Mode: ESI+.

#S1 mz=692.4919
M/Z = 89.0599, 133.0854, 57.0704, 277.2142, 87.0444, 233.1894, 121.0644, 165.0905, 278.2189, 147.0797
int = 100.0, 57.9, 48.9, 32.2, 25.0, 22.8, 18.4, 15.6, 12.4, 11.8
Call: Fragments with one fitting formula: 121.0644 C8H9O+, 89.0599 C4H9O2+, 87.0444 C4H7O2+, 57.0704 C4H9+. No confident formula. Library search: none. It comes off at 20.0 min.

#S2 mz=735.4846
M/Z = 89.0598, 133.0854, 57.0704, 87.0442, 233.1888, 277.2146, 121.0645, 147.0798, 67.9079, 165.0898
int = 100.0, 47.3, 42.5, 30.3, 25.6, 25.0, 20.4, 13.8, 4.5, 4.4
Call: Tentatively CC(C)(C)CC(C)(C)c1ccc(OCCOCCOCCOCCOCCOCCOCCOCCOCCOCCOCCOCCO)cc1 (C38H70O13, [M+H]+). Likely class: Benzene and substituted derivatives. It comes off at 19.8 min.
Structure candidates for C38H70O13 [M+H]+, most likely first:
CC(C)(C)CC(C)(C)c1ccc(OCCOCCOCCOCCOCCOCCOCCOCCOCCOCCOCCOCCO)cc1 (0.53)
CCCCCCCCc1ccc(OCCOCCOCCOCCOCCOCCOCCOCCOCCOCCOCCOCCO)cc1 (0.06)
not listed (0.41)
Annotated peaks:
233.1888 C16H25O+
147.0798 C10H11O+
133.0854 C6H13O3+
121.0645 C8H9O+
89.0598 C4H9O2+
87.0442 C4H7O2+
57.0704 C4H9+

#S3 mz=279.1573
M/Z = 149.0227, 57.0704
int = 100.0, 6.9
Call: Tentatively Dibutyl phthalate, CCCCOC(=O)c1ccccc1C(=O)OCCCC or a related isomer (C16H22O4, [M+H]+). Likely class: Benzene and substituted derivatives. It comes off at 20.3 min.
Structure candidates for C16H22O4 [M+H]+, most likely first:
Dibutyl phthalate, CCCCOC(=O)c1ccccc1C(=O)OCCCC (0.41)
Diisobutyl phthalate, CC(C)COC(=O)c1ccccc1C(=O)OCC(C)C (0.07)
Octyl hydrogen phthalate, CCCCCCCCOC(=O)c1ccccc1C(=O)O (0.04)
not listed (0.48)
Annotated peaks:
149.0227 C8H5O3+
57.0704 C4H9+

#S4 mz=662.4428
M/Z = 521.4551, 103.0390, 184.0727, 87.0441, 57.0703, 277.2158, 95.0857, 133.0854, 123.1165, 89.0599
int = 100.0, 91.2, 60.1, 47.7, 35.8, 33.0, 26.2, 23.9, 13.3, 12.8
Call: Fragments with one fitting formula: 123.1165 C9H15+, 103.0390 C4H7O3+, 95.0857 C7H11+, 89.0599 C4H9O2+, 87.0441 C4H7O2+, 57.0703 C4H9+. No confident formula. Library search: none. It comes off at 20.2 min.

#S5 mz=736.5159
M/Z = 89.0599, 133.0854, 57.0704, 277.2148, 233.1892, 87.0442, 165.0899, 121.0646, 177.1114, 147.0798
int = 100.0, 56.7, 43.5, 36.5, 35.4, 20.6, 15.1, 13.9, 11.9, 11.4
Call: Tentative composition C38H74NO12+. It comes off at 19.9 min.
Structure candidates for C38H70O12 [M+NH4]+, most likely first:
CCOCCOCCOCCOCCOCCOCCOCCOCCOCCOCCOCCOc1ccc(C(C)(C)CC(C)(C)C)cc1 (in silico) (0.17)
not listed (0.83)
Annotated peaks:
277.2148 C18H29O2+
233.1892 C16H25O+
177.1114 C8H17O4+
165.0899 C10H13O2+
147.0798 C10H11O+
133.0854 C6H13O3+
121.0646 C8H9O+
89.0599 C4H9O2+
87.0442 C4H7O2+
57.0704 C4H9+

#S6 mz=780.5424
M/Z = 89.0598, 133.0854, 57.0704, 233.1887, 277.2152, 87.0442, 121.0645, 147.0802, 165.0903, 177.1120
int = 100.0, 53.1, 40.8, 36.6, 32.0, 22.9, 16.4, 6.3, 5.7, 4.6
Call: C40H78NO13+; most likely C40H74O13 as [M+NH4]+. No structure assigned. Likely class: Benzene and substituted derivatives. It comes off at 19.8 min.
Structure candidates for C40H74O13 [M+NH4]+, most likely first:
CCOCCOCCOCCOCCOCCOCCOCCOCCOCCOCCOCCOCCOc1ccc(C(C)(C)CC(C)(C)C)cc1 (in silico) (0.16)
not listed (0.84)
Annotated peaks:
277.2152 C18H29O2+
177.1120 C8H17O4+
165.0903 C10H13O2+
147.0802 C10H11O+
133.0854 C6H13O3+
121.0645 C8H9O+
89.0598 C4H9O2+
87.0442 C4H7O2+
57.0704 C4H9+

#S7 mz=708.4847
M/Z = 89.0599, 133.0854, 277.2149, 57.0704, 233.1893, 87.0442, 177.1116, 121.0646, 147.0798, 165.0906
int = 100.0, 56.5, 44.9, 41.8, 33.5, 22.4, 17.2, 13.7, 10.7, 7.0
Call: [M+NH4]+ of C36H66O12, probably Octoxynol-11, CC(C)(C)CC(C)(C)c1ccc(OCCOCCOCCOCCOCCOCCOCCOCCOCCOCCOCCO)cc1. Likely class: Benzene and substituted derivatives. It comes off at 19.9 min.
Structure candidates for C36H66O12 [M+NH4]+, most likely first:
Octoxynol-11, CC(C)(C)CC(C)(C)c1ccc(OCCOCCOCCOCCOCCOCCOCCOCCOCCOCCOCCO)cc1 (0.75)
CCCCCCCCc1ccc(OCCOCCOCCOCCOCCOCCOCCOCCOCCOCCOCCO)cc1 (0.03)
not listed (0.22)
Annotated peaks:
277.2149 C18H29O2+ from *CCOCCOc1ccc(C(C)(C)CC(C)(C)C)cc1
233.1893 C16H25O+ from *CCOc1ccc(C(C)(C)CC(C)(C)C)cc1
177.1116 C8H17O4+ from *CCOCCOCCOCCO
165.0906 C10H13O2+
147.0798 C10H11O+
133.0854 C6H13O3+ from *CCOCCOCCO
121.0646 C8H9O+
89.0599 C4H9O2+ from *CCOCCO
87.0442 C4H7O2+
57.0704 C4H9+ from *C(C)(C)C

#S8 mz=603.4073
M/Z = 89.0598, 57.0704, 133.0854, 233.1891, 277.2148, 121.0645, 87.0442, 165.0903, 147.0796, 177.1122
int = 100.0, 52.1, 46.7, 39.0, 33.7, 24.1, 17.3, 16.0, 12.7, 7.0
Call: Tentatively Igepal CA, CC(C)(C)CC(C)(C)c1ccc(OCCOCCOCCOCCOCCOCCOCCOCCOCCO)cc1 (C32H58O10, [M+H]+). Likely class: Benzene and substituted derivatives. It comes off at 20.1 min.
Structure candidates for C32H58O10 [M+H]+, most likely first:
Igepal CA, CC(C)(C)CC(C)(C)c1ccc(OCCOCCOCCOCCOCCOCCOCCOCCOCCO)cc1 (0.58)
not listed (0.42)
Annotated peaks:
277.2148 C18H29O2+
233.1891 C16H25O+
177.1122 C8H17O4+
165.0903 C10H13O2+
147.0796 C10H11O+
133.0854 C6H13O3+
121.0645 C8H9O+
89.0598 C4H9O2+
87.0442 C4H7O2+
57.0704 C4H9+

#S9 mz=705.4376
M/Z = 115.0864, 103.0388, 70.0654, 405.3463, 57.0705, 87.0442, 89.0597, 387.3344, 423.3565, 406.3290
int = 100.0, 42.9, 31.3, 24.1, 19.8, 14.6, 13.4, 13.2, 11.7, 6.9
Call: Fragments with one fitting formula: 115.0864 C5H11N2O+, 103.0388 C4H7O3+, 89.0597 C4H9O2+, 87.0442 C4H7O2+, 70.0654 C4H8N+, 57.0705 C4H9+. No confident formula. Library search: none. It comes off at 20.1 min.

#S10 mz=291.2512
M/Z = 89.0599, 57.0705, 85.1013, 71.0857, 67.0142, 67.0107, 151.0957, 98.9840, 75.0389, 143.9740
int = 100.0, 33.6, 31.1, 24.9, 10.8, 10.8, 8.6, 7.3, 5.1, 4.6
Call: Likely 2-[2-(2-decoxyethoxy)ethoxy]ethanol, CCCCCCCCCCOCCOCCOCCO or a close isomer (C16H34O4, [M+H]+). Likely class: Organooxygen compounds. It comes off at 20.3 min.
Structure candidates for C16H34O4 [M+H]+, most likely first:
2-[2-(2-decoxyethoxy)ethoxy]ethanol, CCCCCCCCCCOCCOCCOCCO (0.71)
2-[2-[2-(8-methylnonoxy)ethoxy]ethoxy]ethanol, CC(C)CCCCCCCOCCOCCOCCO (0.03)
not listed (0.26)
Annotated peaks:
151.0957 C6H15O4+
85.1013 C6H13+
71.0857 C5H11+
57.0705 C4H9+

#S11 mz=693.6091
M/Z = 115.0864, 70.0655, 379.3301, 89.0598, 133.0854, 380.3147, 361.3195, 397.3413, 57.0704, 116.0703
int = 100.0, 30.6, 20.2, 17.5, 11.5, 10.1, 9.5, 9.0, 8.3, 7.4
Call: C42H81N2O5+; most likely C42H80N2O5 as [M+H]+. No structure assigned. Likely class: Carboxylic acids and derivatives. It comes off at 20.1 min.
Structure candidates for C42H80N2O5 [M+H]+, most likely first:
CCCCCCCCCCCCCCCC(CC(=O)NC(CCCN)C(=O)O)OC(=O)CCCCCCCCCC1CC1CCCCCC (0.24)
CCCCCCCCCC=CCCCCCCCC(=O)OC(CCCCCCCCC)CCCCCCCC(=O)NC(CCCN)C(=O)O (0.03)
CCCCCCCCC=CCCCCCCCCC(=O)OC(CCCCCCCCCCCCCCC)CC(=O)NC(CCCN)C(=O)O (in silico) (0.03)
not listed (0.70)
Annotated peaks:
397.3413 C23H45N2O3+
380.3147 C23H42NO3+
379.3301 C23H43N2O2+
361.3195 C23H41N2O+
116.0703 C5H10NO2+
115.0864 C5H11N2O+
70.0655 C4H8N+
57.0704 C4H9+

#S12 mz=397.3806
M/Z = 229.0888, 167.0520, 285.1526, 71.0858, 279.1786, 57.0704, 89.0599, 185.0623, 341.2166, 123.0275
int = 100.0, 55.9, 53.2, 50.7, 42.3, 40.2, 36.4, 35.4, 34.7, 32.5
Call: Ion formula C29H49+; adduct and structure open. A better scan would help confirm this. Much of the strong signal is not assigned to this ion. It comes off at 20.1 min.

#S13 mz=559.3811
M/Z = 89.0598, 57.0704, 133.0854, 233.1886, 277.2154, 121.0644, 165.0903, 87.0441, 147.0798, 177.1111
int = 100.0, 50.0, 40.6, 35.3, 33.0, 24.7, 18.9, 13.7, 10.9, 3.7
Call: [M+H]+ of C30H54O9, probably Anapoe-X-114, CC(C)(C)CC(C)(C)c1ccc(OCCOCCOCCOCCOCCOCCOCCOCCO)cc1. Likely class: Benzene and substituted derivatives. It comes off at 20.2 min.
Structure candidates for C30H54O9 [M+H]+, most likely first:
Anapoe-X-114, CC(C)(C)CC(C)(C)c1ccc(OCCOCCOCCOCCOCCOCCOCCOCCO)cc1 (0.70)
not listed (0.30)
Annotated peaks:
277.2154 C18H29O2+ from *CCOCCOc1ccc(C(C)(C)CC(C)(C)C)cc1
165.0903 C10H13O2+
147.0798 C10H11O+
133.0854 C6H13O3+ from *CCOCCOCCO
121.0644 C8H9O+
89.0598 C4H9O2+ from *CCOCCO
87.0441 C4H7O2+
57.0704 C4H9+ from *C(C)(C)C

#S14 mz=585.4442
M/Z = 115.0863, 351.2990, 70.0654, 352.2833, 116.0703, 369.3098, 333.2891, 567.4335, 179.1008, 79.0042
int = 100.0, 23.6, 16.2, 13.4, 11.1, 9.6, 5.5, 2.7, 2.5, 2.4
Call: C32H61N2O7+; most likely C32H60N2O7 as [M+H]+. No structure assigned. Likely class: Carboxylic acids and derivatives. It comes off at 19.9 min.
Annotated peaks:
369.3098 C21H41N2O3+
352.2833 C21H38NO3+
351.2990 C21H39N2O2+
333.2891 C21H37N2O+
116.0703 C5H10NO2+
115.0863 C5H11N2O+
70.0654 C4H8N+

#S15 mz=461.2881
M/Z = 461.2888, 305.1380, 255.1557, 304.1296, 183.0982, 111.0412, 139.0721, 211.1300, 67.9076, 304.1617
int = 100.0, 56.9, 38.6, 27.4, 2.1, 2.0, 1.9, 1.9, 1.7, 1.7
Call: Tentative composition C22H46NaO6S+. It comes off at 19.9 min.
Annotated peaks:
461.2888 C22H46NaO6S+ (precursor)
305.1380 C12H26NaO5S+
255.1557 C12H24NaO4+

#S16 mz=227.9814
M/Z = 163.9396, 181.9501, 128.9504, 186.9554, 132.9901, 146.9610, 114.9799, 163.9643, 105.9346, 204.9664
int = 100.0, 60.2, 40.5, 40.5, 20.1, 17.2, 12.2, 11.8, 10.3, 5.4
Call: Likely inorganic or metal-containing ion. It comes off at 20.3 min.

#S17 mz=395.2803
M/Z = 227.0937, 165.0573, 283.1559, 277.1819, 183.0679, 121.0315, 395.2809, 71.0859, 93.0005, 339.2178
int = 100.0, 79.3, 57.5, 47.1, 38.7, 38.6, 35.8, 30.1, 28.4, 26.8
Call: Fragments with one fitting formula: 71.0859 C5H11+. Tentative formulas, best first: C20H43O5S+, score 0.16. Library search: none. It comes off at 20.1 min.

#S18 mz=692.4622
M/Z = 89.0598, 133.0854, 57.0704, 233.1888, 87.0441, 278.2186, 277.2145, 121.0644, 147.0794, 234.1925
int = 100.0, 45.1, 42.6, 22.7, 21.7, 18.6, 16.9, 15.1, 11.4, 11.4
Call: Tentative composition C36H67O12+. What was isolated is the M+1 isotope of that ion. It comes off at 19.9 min.

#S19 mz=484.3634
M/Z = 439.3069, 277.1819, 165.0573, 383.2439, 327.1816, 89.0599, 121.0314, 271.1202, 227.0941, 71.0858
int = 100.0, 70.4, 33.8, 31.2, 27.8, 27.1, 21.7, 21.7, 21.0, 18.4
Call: Neutral losses: C2H7N to 439.3069. Fragments with one fitting formula: 89.0599 C4H9O2+, 71.0858 C5H11+. No confident formula. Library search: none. It comes off at 19.8 min.

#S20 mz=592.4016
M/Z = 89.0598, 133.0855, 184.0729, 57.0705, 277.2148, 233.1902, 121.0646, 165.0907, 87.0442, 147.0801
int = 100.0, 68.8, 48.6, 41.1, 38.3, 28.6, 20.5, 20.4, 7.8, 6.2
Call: Fragments with one fitting formula: 121.0646 C8H9O+, 89.0598 C4H9O2+, 87.0442 C4H7O2+, 57.0705 C4H9+. No confident formula. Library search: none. It comes off at 20.2 min.

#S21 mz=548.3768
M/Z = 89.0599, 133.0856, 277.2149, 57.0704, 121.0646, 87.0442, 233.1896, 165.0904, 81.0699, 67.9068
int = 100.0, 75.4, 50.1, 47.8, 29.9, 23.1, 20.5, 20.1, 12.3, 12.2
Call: C28H54NO9+; most likely C28H50O9 as [M+NH4]+. No structure assigned. It comes off at 20.3 min.
Annotated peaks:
277.2149 C18H29O2+
233.1896 C16H25O+
165.0904 C10H13O2+
133.0856 C6H13O3+
121.0646 C8H9O+
89.0599 C4H9O2+
87.0442 C4H7O2+
81.0699 C6H9+
57.0704 C4H9+

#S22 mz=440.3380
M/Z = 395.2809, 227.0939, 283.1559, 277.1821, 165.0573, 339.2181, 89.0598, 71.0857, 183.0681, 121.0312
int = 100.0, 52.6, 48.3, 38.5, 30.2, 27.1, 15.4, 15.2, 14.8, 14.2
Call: Neutral losses: C2H7N to 395.2809. Fragments with one fitting formula: 89.0598 C4H9O2+, 71.0857 C5H11+. No confident formula. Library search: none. It comes off at 20.1 min.

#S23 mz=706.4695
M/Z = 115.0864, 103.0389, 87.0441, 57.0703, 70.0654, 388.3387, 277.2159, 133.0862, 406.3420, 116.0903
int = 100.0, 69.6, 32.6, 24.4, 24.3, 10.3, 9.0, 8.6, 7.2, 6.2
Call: Tentative composition C36H68NO12+. A better scan would help confirm this. It comes off at 20.2 min.
Annotated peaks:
277.2159 C18H29O2+
133.0862 C6H13O3+
103.0389 C4H7O3+
87.0441 C4H7O2+
57.0703 C4H9+

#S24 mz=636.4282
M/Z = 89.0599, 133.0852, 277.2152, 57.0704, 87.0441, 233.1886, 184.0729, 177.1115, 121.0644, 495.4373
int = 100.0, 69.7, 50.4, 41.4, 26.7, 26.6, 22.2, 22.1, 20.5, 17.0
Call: Tentative composition C32H62NO11+. It comes off at 20.1 min.
Annotated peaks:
277.2152 C18H29O2+
184.0729 C9H12O4+•
177.1115 C8H17O4+
133.0852 C6H13O3+
121.0644 C8H9O+
89.0599 C4H9O2+
87.0441 C4H7O2+
57.0704 C4H9+

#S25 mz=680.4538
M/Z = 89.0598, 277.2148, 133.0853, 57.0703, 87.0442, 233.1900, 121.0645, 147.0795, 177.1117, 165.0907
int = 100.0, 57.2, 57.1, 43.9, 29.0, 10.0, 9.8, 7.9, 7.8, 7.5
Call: Tentative composition C34H66NO12+. It comes off at 20.0 min.
Annotated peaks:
277.2148 C18H29O2+
233.1900 C16H25O+
177.1117 C8H17O4+
165.0907 C10H13O2+
147.0795 C10H11O+
133.0853 C6H13O3+
121.0645 C8H9O+
89.0598 C4H9O2+
87.0442 C4H7O2+
57.0703 C4H9+

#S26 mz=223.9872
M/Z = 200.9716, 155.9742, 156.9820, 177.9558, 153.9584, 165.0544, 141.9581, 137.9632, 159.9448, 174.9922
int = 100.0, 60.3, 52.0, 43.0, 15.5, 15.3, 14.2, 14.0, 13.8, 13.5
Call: Likely inorganic or metal-containing ion. It comes off at 20.1 min.

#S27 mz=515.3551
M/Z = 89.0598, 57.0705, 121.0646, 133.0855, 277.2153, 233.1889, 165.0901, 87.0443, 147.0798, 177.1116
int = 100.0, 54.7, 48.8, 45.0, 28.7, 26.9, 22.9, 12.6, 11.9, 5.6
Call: [M+H]+ of C28H50O8, probably CC(C)(C)CC(C)(C)c1ccc(OCCOCCOCCOCCOCCOCCOCCO)cc1. Likely class: Benzene and substituted derivatives. It comes off at 20.2 min.
Structure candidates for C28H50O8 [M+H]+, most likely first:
CC(C)(C)CC(C)(C)c1ccc(OCCOCCOCCOCCOCCOCCOCCO)cc1 (0.72)
not listed (0.28)
Annotated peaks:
277.2153 C18H29O2+ from *CCOCCOc1ccc(C(C)(C)CC(C)(C)C)cc1
233.1889 C16H25O+ from *CCOc1ccc(C(C)(C)CC(C)(C)C)cc1
165.0901 C10H13O2+
147.0798 C10H11O+
121.0646 C8H9O+
87.0443 C4H7O2+
57.0705 C4H9+ from *C(C)(C)C

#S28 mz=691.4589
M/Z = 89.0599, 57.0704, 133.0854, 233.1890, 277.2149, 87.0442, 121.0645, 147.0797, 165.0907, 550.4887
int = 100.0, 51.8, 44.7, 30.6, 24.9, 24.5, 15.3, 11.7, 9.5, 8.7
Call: Tentatively Octoxynol-11, CC(C)(C)CC(C)(C)c1ccc(OCCOCCOCCOCCOCCOCCOCCOCCOCCOCCOCCO)cc1 (C36H66O12, [M+H]+). Likely class: Benzene and substituted derivatives. It comes off at 19.9 min.
Structure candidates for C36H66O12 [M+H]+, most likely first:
Octoxynol-11, CC(C)(C)CC(C)(C)c1ccc(OCCOCCOCCOCCOCCOCCOCCOCCOCCOCCOCCO)cc1 (0.53)
CCCCCCCCc1ccc(OCCOCCOCCOCCOCCOCCOCCOCCOCCOCCOCCO)cc1 (0.05)
not listed (0.42)
Annotated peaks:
277.2149 C18H29O2+
233.1890 C16H25O+
165.0907 C10H13O2+
147.0797 C10H11O+
133.0854 C6H13O3+
121.0645 C8H9O+
89.0599 C4H9O2+
87.0442 C4H7O2+
57.0704 C4H9+

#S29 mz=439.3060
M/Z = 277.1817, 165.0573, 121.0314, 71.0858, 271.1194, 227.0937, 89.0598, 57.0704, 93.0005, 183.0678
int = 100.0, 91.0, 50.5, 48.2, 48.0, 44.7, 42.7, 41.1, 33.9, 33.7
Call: Fragments with one fitting formula: 89.0598 C4H9O2+, 71.0858 C5H11+, 57.0704 C4H9+. Tentative formulas, best first: C22H47O6S+, score 0.08. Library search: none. It comes off at 19.8 min.

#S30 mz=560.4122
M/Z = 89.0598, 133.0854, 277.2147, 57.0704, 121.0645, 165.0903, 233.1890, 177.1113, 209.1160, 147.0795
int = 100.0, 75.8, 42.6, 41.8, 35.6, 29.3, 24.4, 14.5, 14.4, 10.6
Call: Tentatively CCOCCOCCOCCOCCOCCOCCOCCOc1ccc(C(C)(C)CC(C)(C)C)cc1 (C30H54O8, [M+NH4]+). Likely class: Benzene and substituted derivatives. It comes off at 20.3 min.
Structure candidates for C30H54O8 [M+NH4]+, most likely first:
CCOCCOCCOCCOCCOCCOCCOCCOc1ccc(C(C)(C)CC(C)(C)C)cc1 (0.56)
not listed (0.44)
Annotated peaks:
233.1890 C16H25O+
165.0903 C10H13O2+
147.0795 C10H11O+
121.0645 C8H9O+
57.0704 C4H9+

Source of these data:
Source: Polaribacter dokdonensis
Instrument: Q Exactive Plus
Preparation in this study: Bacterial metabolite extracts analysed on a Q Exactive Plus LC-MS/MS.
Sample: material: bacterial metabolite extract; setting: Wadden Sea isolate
Study: microbeMASST submission MPI Bremen
Tags: Bacteria, Metabolite extract
